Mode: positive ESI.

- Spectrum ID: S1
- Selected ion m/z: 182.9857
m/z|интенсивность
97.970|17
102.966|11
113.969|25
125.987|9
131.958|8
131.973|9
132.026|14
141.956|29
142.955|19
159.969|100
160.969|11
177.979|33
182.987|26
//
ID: Reads as inorganic or metal-containing ion. Estimated probability 0.80. Observed at 0.3 min.

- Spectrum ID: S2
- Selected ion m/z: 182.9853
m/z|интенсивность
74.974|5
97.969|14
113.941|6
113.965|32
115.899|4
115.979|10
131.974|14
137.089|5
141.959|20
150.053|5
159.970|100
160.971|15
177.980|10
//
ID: Reads as inorganic or metal-containing ion. Estimated probability 0.80. Observed at 0.3 min.

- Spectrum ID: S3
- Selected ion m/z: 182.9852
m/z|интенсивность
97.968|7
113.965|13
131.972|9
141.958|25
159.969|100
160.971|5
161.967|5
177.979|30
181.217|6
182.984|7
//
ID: Reads as inorganic or metal-containing ion. Estimated probability 0.80. Observed at 0.3 min.

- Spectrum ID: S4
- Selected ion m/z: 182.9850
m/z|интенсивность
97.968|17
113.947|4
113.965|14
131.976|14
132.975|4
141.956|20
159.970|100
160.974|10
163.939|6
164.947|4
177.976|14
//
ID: Reads as inorganic or metal-containing ion. Estimated probability 0.80. Observed at 0.5 min.

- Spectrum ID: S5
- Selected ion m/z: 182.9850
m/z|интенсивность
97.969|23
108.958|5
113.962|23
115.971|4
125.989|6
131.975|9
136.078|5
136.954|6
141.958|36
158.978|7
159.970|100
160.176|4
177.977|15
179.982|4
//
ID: Reads as inorganic or metal-containing ion. Estimated probability 0.80. Observed at 0.6 min.

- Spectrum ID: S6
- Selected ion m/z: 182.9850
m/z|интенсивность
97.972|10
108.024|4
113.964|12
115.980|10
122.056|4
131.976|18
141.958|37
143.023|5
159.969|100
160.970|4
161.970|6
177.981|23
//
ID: Reads as inorganic or metal-containing ion. Estimated probability 0.80. Observed at 0.6 min.

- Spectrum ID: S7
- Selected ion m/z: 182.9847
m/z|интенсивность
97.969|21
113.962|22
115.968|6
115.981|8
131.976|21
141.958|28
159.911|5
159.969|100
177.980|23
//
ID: Reads as inorganic or metal-containing ion. Estimated probability 0.80. Observed at 0.6 min.

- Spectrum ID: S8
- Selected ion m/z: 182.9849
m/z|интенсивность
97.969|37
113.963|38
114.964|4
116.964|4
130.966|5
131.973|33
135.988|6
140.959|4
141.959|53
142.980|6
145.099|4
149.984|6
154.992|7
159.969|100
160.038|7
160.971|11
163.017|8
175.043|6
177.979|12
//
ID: Reads as inorganic or metal-containing ion. Estimated probability 0.80. Observed at 0.6 min.

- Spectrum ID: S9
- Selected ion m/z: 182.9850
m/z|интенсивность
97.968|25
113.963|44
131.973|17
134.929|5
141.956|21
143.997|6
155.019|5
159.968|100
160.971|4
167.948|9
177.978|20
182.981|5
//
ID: Reads as inorganic or metal-containing ion. Estimated probability 0.80. Observed at 0.7 min.

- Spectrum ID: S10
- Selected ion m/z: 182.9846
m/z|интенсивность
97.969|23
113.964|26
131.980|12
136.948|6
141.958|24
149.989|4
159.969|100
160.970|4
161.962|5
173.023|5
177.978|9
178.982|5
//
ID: Reads as inorganic or metal-containing ion. Estimated probability 0.80. Observed at 0.7 min.

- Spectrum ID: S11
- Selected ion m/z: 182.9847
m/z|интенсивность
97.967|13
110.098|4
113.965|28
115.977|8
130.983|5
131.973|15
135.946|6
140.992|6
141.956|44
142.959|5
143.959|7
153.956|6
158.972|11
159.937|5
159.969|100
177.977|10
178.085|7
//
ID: Reads as inorganic or metal-containing ion. Estimated probability 0.80. Observed at 0.7 min.

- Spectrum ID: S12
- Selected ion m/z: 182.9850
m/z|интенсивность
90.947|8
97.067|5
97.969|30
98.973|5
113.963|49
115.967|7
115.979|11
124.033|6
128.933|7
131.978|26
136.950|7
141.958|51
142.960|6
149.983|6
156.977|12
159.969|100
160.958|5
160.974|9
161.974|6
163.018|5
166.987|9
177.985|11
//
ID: Reads as inorganic or metal-containing ion. Estimated probability 0.80. Observed at 0.7 min.

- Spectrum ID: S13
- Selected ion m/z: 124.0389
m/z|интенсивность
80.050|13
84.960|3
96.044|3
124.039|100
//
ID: C6H6NO2+; most likely C6H5NO2 as [M+H]+. No structure assigned. Estimated probability 0.89. Observed at 0.7 min.
Peak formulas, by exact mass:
124.039 = C6H6NO2+ precursor
96.044 = C5H6NO+ loss of CO
80.050 = C5H6N+ loss of CO2
Possible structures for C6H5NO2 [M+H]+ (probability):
nicotinic acid, O=C(O)c1cccnc1, p=0.32
Isonicotinic acid, O=C(O)c1ccncc1, p=0.10
not listed, p=0.58

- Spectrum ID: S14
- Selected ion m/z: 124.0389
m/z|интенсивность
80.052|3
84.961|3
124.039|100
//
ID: Ion formula probably C6H6NO2+. This scan alone may not settle the call. Observed at 0.8 min.

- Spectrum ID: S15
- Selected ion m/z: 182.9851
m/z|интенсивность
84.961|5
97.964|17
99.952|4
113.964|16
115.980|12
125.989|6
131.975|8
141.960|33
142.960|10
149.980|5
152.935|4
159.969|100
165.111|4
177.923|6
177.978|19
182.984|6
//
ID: Reads as inorganic or metal-containing ion. Estimated probability 0.80. Observed at 0.8 min.

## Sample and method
MS platform: maXis
Run type: blank
Dataset: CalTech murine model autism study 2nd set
